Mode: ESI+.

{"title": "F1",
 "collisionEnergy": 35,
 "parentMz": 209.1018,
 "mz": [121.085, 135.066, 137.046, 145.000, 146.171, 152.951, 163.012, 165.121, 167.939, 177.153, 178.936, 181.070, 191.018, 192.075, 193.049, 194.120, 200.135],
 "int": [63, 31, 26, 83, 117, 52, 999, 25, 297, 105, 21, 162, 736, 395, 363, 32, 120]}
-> Neutral losses: NH3 to 192.075, C2H4 to 181.070. tR 25.7 min.

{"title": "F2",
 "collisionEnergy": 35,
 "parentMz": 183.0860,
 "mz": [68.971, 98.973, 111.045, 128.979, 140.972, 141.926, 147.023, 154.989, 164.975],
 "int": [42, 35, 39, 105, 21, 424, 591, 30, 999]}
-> Tentative composition C6H15O6+. This scan alone may not settle the call. Much of the strong signal is not assigned to this ion. tR 25.8 min.

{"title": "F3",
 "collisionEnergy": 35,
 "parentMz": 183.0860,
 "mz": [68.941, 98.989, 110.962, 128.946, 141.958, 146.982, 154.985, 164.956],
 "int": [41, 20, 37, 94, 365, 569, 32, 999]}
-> Tentative composition C6H15O6+. This scan alone may not settle the call. Much of the strong signal is not assigned to this ion. tR 25.9 min.

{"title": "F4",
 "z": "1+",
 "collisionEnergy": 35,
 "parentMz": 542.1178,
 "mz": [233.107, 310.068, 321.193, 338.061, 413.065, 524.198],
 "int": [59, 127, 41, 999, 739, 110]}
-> Candidate ion formulas, none certain: C19H30NO13P2+, score 0.30. tR 26.1 min.

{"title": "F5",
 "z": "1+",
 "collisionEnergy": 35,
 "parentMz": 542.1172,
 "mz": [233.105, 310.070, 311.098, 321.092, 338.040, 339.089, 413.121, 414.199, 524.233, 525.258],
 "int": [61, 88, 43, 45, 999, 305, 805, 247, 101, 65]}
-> Candidate ion formulas, none certain: C26H21N3NaO9+, score 0.29. tR 26.1 min.

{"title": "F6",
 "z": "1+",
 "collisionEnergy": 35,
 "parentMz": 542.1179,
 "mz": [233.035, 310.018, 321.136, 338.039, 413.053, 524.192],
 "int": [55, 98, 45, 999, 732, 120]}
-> Candidate ion formulas, none certain: C19H28NO15S+, score 0.18. tR 26.2 min.

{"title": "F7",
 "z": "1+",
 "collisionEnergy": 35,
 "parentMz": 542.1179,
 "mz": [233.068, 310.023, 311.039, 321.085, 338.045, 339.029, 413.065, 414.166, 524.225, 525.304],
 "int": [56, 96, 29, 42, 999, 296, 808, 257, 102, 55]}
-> Candidate ion formulas, none certain: C24H26NNaO10P+, score 0.12. tR 26.2 min.

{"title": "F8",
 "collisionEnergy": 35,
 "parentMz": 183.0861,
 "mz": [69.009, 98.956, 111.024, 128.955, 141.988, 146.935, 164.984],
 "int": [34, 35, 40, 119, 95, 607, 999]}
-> Tentative composition C6H15O6+. Much of the strong signal is not assigned to this ion. tR 28.4 min.

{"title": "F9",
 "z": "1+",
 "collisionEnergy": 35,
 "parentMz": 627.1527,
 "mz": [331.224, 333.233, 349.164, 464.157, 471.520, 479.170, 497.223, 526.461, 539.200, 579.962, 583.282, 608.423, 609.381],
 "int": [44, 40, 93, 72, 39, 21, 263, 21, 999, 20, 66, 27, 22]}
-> Candidate ion formulas, none certain: C22H36N4O11PS2+, score 0.29. tR 28.8 min.

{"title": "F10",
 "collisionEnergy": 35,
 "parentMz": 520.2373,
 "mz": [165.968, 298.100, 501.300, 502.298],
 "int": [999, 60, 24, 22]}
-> Candidate ion formulas, none certain: C27H40NO5P2+, score 0.23. tR 29.0 min.

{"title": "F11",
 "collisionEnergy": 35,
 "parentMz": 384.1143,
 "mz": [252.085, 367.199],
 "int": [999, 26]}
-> [M+H]+ of C14H17N5O8; best candidate, uncertain: S-N6-succinyladenosine, O=C(O)CC(Nc1ncnc2c1ncn2C1OC(CO)C(O)C1O)C(=O)O. This scan alone may not settle the call. tR 29.4 min.
Chance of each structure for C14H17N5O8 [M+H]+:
- S-N6-succinyladenosine, O=C(O)CC(Nc1ncnc2c1ncn2C1OC(CO)C(O)C1O)C(=O)O 0.58
- not listed 0.42

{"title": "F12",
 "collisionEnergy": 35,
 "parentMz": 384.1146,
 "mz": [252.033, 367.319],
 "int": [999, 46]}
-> [M+H]+ of C14H17N5O8; best candidate, uncertain: S-N6-succinyladenosine, O=C(O)CC(Nc1ncnc2c1ncn2C1OC(CO)C(O)C1O)C(=O)O. This scan alone may not settle the call. tR 29.5 min.
Peak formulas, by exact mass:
- 252.033 = C5H8N4O8+•
Chance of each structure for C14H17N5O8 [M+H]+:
- S-N6-succinyladenosine, O=C(O)CC(Nc1ncnc2c1ncn2C1OC(CO)C(O)C1O)C(=O)O 0.58
- not listed 0.42

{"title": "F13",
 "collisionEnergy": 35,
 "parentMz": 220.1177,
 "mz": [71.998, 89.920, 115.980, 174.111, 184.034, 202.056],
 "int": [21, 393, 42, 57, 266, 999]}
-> Tentative composition C9H18NO5+. Much of the strong signal is not assigned to this ion. tR 29.6 min.

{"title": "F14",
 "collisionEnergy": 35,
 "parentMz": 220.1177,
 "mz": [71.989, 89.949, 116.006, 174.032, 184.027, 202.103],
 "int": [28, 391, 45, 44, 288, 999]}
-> The ion is C9H18NO5+. Much of the strong signal is not assigned to this ion. tR 29.7 min.

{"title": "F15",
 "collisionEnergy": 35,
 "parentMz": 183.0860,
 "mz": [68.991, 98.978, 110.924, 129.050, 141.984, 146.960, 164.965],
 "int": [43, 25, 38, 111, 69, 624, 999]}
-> Tentative composition C6H15O6+. The call may need more than this one scan. Much of the strong signal is not assigned to this ion. tR 29.9 min.

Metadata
Listed for the study as a whole: Petroselinum crispum, blank sample
Mass spectrometer: LTQ-FT (Thermo Fisher Scientific)
Sample metadata: treatment: cultivation shelf grown, 34S labeled; tissue: shoot; organism: Petroselinum crispum; cultivar: Paramount
Dataset: LC-MS analysis of parsley
